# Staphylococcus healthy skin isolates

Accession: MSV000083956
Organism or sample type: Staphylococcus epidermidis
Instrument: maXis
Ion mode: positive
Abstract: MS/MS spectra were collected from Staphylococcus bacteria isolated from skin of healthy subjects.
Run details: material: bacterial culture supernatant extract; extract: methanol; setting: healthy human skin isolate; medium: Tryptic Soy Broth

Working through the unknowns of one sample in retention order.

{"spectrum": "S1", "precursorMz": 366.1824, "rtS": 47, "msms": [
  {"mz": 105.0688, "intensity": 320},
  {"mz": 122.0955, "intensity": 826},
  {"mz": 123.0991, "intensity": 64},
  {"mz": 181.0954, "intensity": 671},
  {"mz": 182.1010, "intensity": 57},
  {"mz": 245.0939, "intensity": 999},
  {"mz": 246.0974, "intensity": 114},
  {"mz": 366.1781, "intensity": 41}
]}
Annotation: Ranked ion formulas (unconfirmed): C18H28N3O3S+, score 0.12. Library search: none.

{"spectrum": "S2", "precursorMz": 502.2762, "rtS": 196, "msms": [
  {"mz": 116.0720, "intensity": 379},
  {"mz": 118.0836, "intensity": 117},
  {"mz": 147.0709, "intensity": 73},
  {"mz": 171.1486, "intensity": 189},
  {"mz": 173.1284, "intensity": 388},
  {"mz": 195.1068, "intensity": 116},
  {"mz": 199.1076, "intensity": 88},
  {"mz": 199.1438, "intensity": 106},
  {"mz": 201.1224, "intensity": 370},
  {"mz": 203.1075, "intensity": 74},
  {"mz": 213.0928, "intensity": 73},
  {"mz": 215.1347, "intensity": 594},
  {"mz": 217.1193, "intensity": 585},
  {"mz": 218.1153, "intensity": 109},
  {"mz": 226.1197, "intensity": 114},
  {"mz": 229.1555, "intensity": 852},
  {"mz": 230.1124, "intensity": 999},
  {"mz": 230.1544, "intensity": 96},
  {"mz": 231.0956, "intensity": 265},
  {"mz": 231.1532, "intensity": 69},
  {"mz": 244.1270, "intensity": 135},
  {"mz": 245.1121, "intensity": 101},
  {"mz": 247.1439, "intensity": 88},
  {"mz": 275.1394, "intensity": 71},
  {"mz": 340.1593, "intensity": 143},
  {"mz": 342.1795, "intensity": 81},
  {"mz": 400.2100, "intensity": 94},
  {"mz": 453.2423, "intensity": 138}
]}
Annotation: Low-mass fragments fit 116.0720 C5H10NO2+. Formula: undetermined. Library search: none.

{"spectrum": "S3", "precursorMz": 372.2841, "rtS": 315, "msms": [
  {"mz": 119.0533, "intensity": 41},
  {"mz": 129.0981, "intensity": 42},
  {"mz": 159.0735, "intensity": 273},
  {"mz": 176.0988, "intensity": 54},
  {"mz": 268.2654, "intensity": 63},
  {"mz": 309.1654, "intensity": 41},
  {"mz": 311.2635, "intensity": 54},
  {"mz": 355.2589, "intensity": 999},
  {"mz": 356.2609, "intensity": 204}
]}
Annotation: C19H38N3O4+; most likely C19H37N3O4 as [M+H]+. No structure assigned. This scan alone may not settle the call. (p = 0.75).
Fragment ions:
  268.2654 = C17H34NO+
  355.2589 = C19H35N2O4+ loss of NH3

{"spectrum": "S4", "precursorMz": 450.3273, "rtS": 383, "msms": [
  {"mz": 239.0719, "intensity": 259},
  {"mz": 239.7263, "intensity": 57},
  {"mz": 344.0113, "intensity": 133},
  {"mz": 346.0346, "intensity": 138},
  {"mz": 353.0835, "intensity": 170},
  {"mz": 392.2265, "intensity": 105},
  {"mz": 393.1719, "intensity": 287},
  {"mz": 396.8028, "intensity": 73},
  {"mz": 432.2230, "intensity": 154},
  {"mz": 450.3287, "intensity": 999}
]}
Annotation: Ion formula probably C23H45N3NaO4+. This ion alone may not settle the call.

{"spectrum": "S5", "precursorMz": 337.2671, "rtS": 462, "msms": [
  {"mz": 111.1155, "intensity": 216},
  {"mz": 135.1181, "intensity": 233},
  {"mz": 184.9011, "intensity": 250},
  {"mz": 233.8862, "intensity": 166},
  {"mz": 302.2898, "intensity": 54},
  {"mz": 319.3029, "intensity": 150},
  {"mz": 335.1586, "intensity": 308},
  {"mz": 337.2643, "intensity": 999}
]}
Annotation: Low-mass fragments fit 135.1181 C10H15+, 111.1155 C8H15+. Formula: undetermined. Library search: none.

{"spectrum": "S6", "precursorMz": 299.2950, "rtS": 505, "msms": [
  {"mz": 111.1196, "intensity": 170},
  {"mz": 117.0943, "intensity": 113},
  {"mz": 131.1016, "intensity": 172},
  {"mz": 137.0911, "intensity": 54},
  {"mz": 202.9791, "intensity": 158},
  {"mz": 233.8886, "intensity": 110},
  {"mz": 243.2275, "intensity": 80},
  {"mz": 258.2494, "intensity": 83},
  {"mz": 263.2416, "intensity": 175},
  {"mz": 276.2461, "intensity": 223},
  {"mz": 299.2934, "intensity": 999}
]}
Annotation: Ion formula probably C19H39O2+.
